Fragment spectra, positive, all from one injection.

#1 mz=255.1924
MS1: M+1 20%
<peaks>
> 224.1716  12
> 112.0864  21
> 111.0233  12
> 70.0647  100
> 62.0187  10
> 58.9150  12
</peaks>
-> No confident match or formula. Observed at 7.8 min. Collision energy 35.

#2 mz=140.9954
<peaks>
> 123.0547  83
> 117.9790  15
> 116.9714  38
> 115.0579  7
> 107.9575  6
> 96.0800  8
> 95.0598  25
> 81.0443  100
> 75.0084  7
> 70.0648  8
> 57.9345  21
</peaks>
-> Reads as inorganic or metal-containing ion. This scan alone may not settle the call. The spectrum may be mixed. Observed at 7.8 min. Collision energy 35.

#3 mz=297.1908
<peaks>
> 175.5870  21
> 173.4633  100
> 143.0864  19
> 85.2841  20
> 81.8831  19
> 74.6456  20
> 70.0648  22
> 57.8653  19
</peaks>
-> Best ion formula, uncertain: C14H25N4O3+. This scan alone may not settle the call. Much of the strong signal is not assigned to this ion. The spectrum may be mixed. Observed at 7.8 min. Collision energy 35.

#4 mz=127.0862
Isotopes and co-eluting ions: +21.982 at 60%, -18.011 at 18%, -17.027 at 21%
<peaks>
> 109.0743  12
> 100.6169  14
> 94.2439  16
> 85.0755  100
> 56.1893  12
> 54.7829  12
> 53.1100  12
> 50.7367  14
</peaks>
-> Likely formula C6H10N2O ([M+H]+, ion C6H11N2O+). This scan alone may not settle the call. Observed at 7.8 min. Collision energy 35.
Annotated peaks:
- 85.0755 = C4H9N2+ (C2H2O lost)

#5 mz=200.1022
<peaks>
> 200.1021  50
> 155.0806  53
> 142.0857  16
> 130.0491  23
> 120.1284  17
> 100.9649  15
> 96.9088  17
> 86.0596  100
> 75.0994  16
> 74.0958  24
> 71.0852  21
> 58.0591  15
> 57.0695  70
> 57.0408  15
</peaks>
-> Best ion formula, uncertain: C8H14N3O3+. The spectrum may be mixed. Observed at 7.8 min. Collision energy 35.
Annotated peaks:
- 200.1021 = C8H14N3O3+ precursor
- 155.0806 = C7H11N2O2+ (CH3NO lost)
- 142.0857 = C7H12NO2+ (CH2N2O lost)
- 130.0491 = C5H8NO3+ (C3H6N2 lost)
- 86.0596 = C4H8NO+ (C4H6N2O2 lost)
- 74.0958 = C4H12N+ (C4H2N2O3 lost)
- 71.0852 = C5H11+ (C3H3N3O3 lost)
- 57.0695 = C4H9+ (C4H5N3O3 lost)

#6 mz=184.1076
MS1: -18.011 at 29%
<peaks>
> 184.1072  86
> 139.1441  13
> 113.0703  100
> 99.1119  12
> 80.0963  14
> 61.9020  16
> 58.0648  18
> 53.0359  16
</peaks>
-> Best ion formula, uncertain: C8H14N3O2+. Observed at 7.8 min. Collision energy 35.
Annotated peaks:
- 184.1072 = C8H14N3O2+ precursor
- 113.0703 = C5H9N2O+ (C3H5NO lost)
- 58.0648 = C3H8N+ (C5H6N2O2 lost)
Structure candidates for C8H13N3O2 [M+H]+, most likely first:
- N-[2-(2-oxoimidazolidin-1-yl)ethyl]prop-2-enamide, C=CC(=O)NCCN1CCNC1=O, p=0.11
- none of these, p=0.89

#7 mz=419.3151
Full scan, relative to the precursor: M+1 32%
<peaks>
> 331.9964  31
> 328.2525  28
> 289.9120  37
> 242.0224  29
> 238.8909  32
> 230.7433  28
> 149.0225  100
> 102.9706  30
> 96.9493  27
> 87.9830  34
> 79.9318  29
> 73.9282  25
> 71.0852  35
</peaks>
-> Best ion formula, uncertain: C26H43O4+. This scan alone may not settle the call. Much of the strong signal is not assigned to this ion. Observed at 7.9 min. Collision energy 35.

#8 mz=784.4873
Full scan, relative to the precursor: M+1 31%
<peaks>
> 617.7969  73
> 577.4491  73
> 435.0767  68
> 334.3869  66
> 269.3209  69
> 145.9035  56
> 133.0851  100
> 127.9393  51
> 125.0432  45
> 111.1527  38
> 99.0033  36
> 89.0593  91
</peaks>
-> [M+NH4]+ of C34H70O18, probably HO-PEG17-OH, OCCOCCOCCOCCOCCOCCOCCOCCOCCOCCOCCOCCOCCOCCOCCOCCOCCO. Much of the strong signal is not assigned to this ion. Observed at 7.9 min. Collision energy 35.

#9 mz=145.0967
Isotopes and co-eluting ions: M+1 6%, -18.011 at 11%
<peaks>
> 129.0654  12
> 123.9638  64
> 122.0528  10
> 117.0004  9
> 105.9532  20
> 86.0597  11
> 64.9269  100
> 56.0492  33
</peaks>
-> Best ion formula, uncertain: C6H13N2O2+. Much of the strong signal is not assigned to this ion. Observed at 8.0 min. Collision energy 35.

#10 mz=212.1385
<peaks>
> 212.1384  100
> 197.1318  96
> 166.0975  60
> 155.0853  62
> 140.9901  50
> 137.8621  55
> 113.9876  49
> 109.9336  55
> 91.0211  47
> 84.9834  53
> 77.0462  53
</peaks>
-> The ion is C10H18N3O2+. This scan alone may not settle the call. Much of the strong signal is not assigned to this ion. The spectrum may be mixed. Observed at 8.0 min. Collision energy 35.

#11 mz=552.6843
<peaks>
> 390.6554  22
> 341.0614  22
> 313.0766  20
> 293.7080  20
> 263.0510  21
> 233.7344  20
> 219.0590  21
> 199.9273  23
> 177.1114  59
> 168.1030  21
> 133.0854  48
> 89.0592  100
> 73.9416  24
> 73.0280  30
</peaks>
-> No confident match or formula. The spectrum may be mixed. Observed at 8.0 min. Collision energy 35.

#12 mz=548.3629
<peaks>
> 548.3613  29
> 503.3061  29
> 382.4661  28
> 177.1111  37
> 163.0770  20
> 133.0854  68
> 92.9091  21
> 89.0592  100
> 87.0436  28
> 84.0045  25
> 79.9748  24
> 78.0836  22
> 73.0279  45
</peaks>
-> Likely formula C24H50O12 ([M+NH4]+, ion C24H54NO12+). Likely class: Organooxygen compounds. The spectrum may be mixed. Observed at 8.0 min. Collision energy 35.
Annotated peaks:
- 548.3613 = C24H54NO12+ precursor
- 177.1111 = C8H17O4+
- 133.0854 = C6H13O3+
- 89.0592 = C4H9O2+
- 87.0436 = C4H7O2+
- 73.0279 = C3H5O2+
Structure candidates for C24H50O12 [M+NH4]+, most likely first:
- OCCOCCOCCOCCOCCOCCCCOCCOCCOCCOCCOCCO (in silico), p=0.15
- none of these, p=0.85

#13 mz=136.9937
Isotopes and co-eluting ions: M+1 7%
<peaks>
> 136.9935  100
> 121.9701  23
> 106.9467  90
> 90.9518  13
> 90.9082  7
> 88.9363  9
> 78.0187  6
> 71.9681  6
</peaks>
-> Reads as inorganic or metal-containing ion. Observed at 8.0 min. Collision energy 35.

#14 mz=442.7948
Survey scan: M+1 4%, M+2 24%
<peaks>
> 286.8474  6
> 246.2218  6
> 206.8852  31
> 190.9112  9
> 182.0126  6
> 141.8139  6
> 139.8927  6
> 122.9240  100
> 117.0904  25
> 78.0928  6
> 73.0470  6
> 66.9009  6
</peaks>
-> Reads as inorganic or metal-containing ion. Observed at 8.1 min. Collision energy 35.

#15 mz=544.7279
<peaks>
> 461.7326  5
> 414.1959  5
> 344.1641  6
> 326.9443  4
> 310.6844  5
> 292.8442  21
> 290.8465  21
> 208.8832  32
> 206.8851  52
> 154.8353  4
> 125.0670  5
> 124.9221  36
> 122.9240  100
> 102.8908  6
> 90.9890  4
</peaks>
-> Reads as inorganic or metal-containing ion. Observed at 8.1 min. Collision energy 35.

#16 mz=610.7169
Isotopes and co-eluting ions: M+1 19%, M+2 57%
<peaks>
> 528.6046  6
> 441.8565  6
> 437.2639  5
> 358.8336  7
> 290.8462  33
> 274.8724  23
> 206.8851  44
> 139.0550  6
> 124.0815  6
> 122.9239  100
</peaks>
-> Reads as inorganic or metal-containing ion. Observed at 8.1 min. Collision energy 35.

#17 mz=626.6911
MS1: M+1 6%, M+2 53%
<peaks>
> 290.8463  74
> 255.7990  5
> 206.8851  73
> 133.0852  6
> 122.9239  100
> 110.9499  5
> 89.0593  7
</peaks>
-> Unknown. Observed at 8.1 min. Collision energy 35.

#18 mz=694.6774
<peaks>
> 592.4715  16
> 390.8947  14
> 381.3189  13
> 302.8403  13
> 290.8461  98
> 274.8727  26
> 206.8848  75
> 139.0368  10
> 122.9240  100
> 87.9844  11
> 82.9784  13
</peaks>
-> Reads as inorganic or metal-containing ion. Observed at 8.2 min. Collision energy 35.

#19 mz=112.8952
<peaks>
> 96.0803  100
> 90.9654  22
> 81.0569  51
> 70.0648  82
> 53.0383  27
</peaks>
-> Not annotated. The spectrum may be mixed. Observed at 8.2 min. Collision energy 35.

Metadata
Source: Homo sapiens
Instrument: Obitrap ID-X Tribrid
Study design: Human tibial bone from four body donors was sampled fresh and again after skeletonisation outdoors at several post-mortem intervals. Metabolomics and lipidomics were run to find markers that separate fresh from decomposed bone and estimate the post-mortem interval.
This injection: clinical group: deceased body donor; material: tibial bone; time: 219 days post-mortem; decomposition stage: Skeletonised; method: HILIC, positive ESI, metabolomics
Study: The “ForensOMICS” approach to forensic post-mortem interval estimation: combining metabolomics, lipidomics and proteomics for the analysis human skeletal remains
